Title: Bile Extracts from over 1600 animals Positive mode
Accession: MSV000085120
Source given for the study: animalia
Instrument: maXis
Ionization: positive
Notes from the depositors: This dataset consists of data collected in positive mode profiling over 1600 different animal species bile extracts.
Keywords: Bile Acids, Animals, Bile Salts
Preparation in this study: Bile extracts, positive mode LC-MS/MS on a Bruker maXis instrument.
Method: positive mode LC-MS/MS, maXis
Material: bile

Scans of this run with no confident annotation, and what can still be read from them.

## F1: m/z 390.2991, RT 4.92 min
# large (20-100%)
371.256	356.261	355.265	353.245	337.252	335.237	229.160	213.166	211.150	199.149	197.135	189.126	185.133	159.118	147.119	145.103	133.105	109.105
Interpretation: Tentative composition C24H40NO3+. Some main peaks are unassigned, so the spectrum may be mixed.

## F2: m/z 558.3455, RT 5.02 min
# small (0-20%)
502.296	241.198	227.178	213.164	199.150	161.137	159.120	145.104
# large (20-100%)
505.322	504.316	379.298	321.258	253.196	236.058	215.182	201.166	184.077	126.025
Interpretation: Tentatively CC(CCCC(C)C1CCC2C3C(O)CC4CC(O)CCC4(C)C3CC(O)C12C)C(=O)NCCS(=O)(=O)O or a related isomer (C29H51NO7S, [M+H]+). Confidence 0.52.
Annotated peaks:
m/z 145.104 C8H17S+
m/z 159.120 C9H19S+
m/z 161.137 C9H21S+
m/z 184.077 C12H10NO+
m/z 199.150 C12H23S+
m/z 201.166 C12H25S+
m/z 213.164 C16H21+
m/z 215.182 C13H27S+
m/z 227.178 C17H23+
m/z 236.058 C8H14NO5S+
m/z 241.198 C15H29S+
m/z 253.196 C19H25+
m/z 379.298 C27H39O+
m/z 504.316 C29H46NO4S+ (3 H2O lost)
Chance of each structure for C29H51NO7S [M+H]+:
0.44 CC(CCCC(C)C1CCC2C3C(O)CC4CC(O)CCC4(C)C3CC(O)C12C)C(=O)NCCS(=O)(=O)O
0.56 other

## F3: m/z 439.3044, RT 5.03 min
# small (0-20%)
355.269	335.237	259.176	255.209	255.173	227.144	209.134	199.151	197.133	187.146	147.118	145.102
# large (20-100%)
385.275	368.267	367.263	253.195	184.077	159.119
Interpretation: Likely formula C25H42O6 ([M+H]+, ion C25H43O6+). Confidence 0.89.
Annotated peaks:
m/z 145.102 C11H13+
m/z 147.118 C11H15+
m/z 197.133 C15H17+
m/z 209.134 C16H17+
m/z 227.144 C16H19O+
m/z 335.237 C24H31O+
m/z 367.263 C25H35O2+ (H8O4 lost)
m/z 385.275 C25H37O3+ (3 H2O lost)
Chance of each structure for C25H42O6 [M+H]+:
0.07 COC(=O)CCC(CO)C1CCC2C3C(O)CC4CC(O)CCC4(C)C3CC(O)C12C (in silico)
0.06 COC(=O)CCC(C)C1CC(O)C2C3C(O)CC4CC(O)CCC4(C)C3CC(O)C12C
0.05 COC(=O)C(O)CC(C)C1CC(O)C2C3C(O)CC4CC(O)CCC4(C)C3CCC12C
0.82 other

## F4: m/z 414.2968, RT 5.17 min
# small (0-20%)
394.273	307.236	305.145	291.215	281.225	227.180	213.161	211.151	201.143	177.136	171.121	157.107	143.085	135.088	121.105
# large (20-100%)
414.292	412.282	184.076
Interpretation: Small ions: 143.085 C11H11+. Formula candidates: C19H45NO6P+, score 0.28.

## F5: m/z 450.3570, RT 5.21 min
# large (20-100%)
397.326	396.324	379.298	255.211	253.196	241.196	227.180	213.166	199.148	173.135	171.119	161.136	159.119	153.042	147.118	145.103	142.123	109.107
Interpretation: Tentative composition C27H48NO4+. This scan alone may not settle the call.

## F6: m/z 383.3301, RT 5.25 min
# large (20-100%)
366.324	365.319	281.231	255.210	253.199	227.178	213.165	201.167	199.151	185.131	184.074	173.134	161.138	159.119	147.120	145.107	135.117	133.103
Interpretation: Ion formula C27H43O+; adduct and structure open. Some main peaks are unassigned, so the spectrum may be mixed.

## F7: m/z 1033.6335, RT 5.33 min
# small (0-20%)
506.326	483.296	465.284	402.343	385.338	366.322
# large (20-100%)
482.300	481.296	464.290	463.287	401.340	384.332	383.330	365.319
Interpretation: Tentative composition C54H97O14S2+. Confidence 0.57.
Annotated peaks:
m/z 365.319 C27H41+
m/z 383.330 C27H43O+
m/z 401.340 C27H45O2+

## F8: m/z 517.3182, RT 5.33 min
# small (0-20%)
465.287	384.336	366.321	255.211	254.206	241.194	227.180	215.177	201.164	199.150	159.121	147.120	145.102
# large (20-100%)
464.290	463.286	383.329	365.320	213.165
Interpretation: Likely formula C27H48O7S ([M+H]+, ion C27H49O7S+). Confidence 0.89.
Annotated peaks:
m/z 145.102 C11H13+
m/z 147.120 C8H19S+
m/z 159.121 C9H19S+
m/z 199.150 C12H23S+
m/z 201.164 C15H21+
m/z 213.165 C13H25S+
m/z 227.180 C17H23+
m/z 241.194 C18H25+
m/z 255.211 C19H27+
m/z 463.286 C27H43O4S+ (3 H2O lost)
m/z 465.287 C23H45O7S+ (C4H4 lost)
Chance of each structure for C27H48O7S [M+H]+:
0.13 CC(CCCC(C)C1CCC2C3C(O)CC4CC(O)CCC4(C)C3CC(O)C12C)COS(=O)(=O)O (in silico)
0.87 other

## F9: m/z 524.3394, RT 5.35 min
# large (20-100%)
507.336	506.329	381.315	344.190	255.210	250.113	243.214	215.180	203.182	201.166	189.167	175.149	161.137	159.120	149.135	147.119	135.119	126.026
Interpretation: Tentatively 3alpha,7alpha-dihydroxy-5beta-cholestan-26-oyl taurine, CC(CCCC(C)C1CCC2C3C(O)CC4CC(O)CCC4(C)C3CCC12C)C(=O)NCCS(=O)(=O)O or a related isomer (C29H51NO6S, [M+H-H2O]+). Confidence 0.51.
Annotated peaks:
m/z 147.119 C8H19S+
m/z 159.120 C9H19S+
m/z 161.137 C9H21S+
m/z 189.167 C11H25S+
m/z 201.166 C12H25S+
m/z 203.182 C12H27S+
m/z 215.180 C16H23+
m/z 243.214 C15H31S+
m/z 255.210 C19H27+
m/z 344.190 C17H30NO4S+
m/z 381.315 C27H41O+
m/z 506.329 C29H48NO4S+ (H2O lost)
Chance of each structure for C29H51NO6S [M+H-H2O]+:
0.41 3alpha,7alpha-dihydroxy-5beta-cholestan-26-oyl taurine, CC(CCCC(C)C1CCC2C3C(O)CC4CC(O)CCC4(C)C3CCC12C)C(=O)NCCS(=O)(=O)O
0.59 other

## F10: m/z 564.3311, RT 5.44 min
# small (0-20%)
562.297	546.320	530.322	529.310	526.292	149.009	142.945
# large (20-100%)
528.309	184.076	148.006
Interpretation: Neutral losses: 2 H2O to 528.309. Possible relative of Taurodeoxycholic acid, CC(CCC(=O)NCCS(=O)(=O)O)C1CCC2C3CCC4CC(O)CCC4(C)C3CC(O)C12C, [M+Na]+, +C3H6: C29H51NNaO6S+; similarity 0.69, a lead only.

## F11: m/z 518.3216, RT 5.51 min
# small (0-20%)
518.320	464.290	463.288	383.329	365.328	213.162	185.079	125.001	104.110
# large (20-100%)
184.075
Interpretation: Likely formula C26H48NO7P ([M+H]+, ion C26H49NO7P+). Confidence 0.84.
Annotated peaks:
m/z 184.075 C12H10NO+
m/z 213.162 C16H21+
m/z 518.320 C26H49NO7P+ precursor

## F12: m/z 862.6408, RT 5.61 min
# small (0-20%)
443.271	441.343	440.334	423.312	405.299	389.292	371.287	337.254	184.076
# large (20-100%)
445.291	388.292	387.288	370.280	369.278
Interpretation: Tentative composition C50H88NO10+. This ion alone may not settle the call. Confidence 0.82.
Annotated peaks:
m/z 184.076 C12H10NO+
m/z 337.254 C24H33O+
m/z 369.278 C25H37O2+
m/z 387.288 C25H39O3+
m/z 405.299 C25H41O4+
m/z 423.312 C25H43O5+
m/z 440.334 C25H46NO5+
m/z 443.271 C34H35+

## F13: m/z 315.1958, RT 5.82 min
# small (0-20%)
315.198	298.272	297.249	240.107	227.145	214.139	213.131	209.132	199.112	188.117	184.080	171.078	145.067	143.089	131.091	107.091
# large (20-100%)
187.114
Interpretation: Ion formula C20H27O3+; adduct and structure open. This scan alone may not settle the call. Some main peaks are unassigned, so the spectrum may be mixed.

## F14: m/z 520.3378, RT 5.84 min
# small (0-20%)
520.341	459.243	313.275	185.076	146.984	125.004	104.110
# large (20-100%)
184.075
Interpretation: Tentatively the lipid LPC 18:2 (C26H50NO7P, [M+H]+). Confidence 0.54.
Annotated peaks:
m/z 146.984 C4H4O4P+
m/z 184.075 C12H10NO+
m/z 313.275 C19H37O3+
m/z 520.341 C26H51NO7P+ precursor

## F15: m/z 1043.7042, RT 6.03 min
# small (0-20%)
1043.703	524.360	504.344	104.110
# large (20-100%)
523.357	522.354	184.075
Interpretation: Ion formula C52H105N2O14P2+; adduct and structure open. Some main peaks are unassigned, so the spectrum may be mixed.

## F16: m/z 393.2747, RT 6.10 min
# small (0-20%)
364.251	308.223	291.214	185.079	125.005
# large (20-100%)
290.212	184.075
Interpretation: Formula candidates: C22H37N2O4+, score 0.56. Top candidate: [M+H]+ of C22H36N2O4. If C22H37N2O4+: fragment formulas: 308.223 C18H30NO3+, 290.212 C18H28NO2+, 184.075 C12H10NO+.

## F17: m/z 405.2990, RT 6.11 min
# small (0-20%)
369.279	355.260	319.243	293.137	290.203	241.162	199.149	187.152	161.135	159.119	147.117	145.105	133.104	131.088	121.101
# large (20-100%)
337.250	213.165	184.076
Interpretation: Neutral losses: 2 H2O to 369.279. Small ions: 147.117 C11H15+, 121.101 C9H13+.

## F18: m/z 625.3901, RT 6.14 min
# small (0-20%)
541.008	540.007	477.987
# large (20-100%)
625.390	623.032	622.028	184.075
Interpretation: Tentative composition C30H59NO10P+. The selected precursor is its M+1 isotope peak.

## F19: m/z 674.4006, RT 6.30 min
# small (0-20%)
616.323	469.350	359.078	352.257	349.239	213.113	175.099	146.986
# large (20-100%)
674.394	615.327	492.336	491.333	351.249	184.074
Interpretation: Tentatively the lipid PC 24:1;O2 (C32H62NO10P, [M+Na]+). Confidence 0.63.
Annotated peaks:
m/z 213.113 C11H17O4+
m/z 349.239 C21H33O4+
m/z 351.249 C19H36NaO4+
m/z 615.327 C29H53NaO10P+ (C3H9N lost)
m/z 616.323 C28H52NNaO10P+ (C4H10 lost)
m/z 674.394 C32H62NNaO10P+ precursor

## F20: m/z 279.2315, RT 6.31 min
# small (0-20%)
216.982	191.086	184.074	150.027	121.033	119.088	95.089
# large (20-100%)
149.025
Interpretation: Tentative composition C18H31O2+. Some main peaks are unassigned, so the spectrum may be mixed.

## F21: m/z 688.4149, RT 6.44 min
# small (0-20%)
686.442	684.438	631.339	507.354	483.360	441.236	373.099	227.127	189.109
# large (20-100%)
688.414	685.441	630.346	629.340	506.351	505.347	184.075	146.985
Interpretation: Tentatively the lipid PC 25:1;O2 (C33H64NO10P, [M+Na]+). Confidence 0.63.
Annotated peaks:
m/z 146.985 C4H4O4P+
m/z 184.075 C12H10NO+
m/z 441.236 C21H39NaO6P+
m/z 629.340 C30H55NaO10P+ (C3H9N lost)
m/z 688.414 C33H64NNaO10P+ precursor

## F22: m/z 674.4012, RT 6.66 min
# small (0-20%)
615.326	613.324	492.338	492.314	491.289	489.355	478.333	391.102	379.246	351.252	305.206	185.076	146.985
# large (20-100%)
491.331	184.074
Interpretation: Likely formula C34H60NO10P ([M+H]+, ion C34H61NO10P+). Confidence 0.73.
Annotated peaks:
m/z 146.985 C4H4O4P+
m/z 351.252 C21H35O4+
m/z 379.246 C22H35O5+
m/z 489.355 C30H49O5+
m/z 615.326 C31H52O10P+ (C3H9N lost)

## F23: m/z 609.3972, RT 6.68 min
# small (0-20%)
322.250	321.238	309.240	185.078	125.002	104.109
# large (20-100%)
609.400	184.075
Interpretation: Tentative composition C30H59NO9P+. Likely class: Glycerophospholipids. The selected precursor is its M+1 isotope peak. Confidence 0.84.

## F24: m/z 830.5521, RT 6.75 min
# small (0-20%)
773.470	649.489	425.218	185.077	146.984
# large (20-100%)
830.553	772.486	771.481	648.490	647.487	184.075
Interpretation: Tentative composition C42H82NNaO11P+. Confidence 0.81.
Annotated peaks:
m/z 146.984 C4H4O4P+
m/z 184.075 C12H10NO+
m/z 771.481 C39H73NaO11P+ (C3H9N lost)
m/z 830.553 C42H82NNaO11P+ precursor

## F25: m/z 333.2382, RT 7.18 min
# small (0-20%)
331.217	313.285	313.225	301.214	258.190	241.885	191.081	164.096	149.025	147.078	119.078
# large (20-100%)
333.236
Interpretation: Tentative composition C16H33N2O5+. This scan alone may not settle the call.
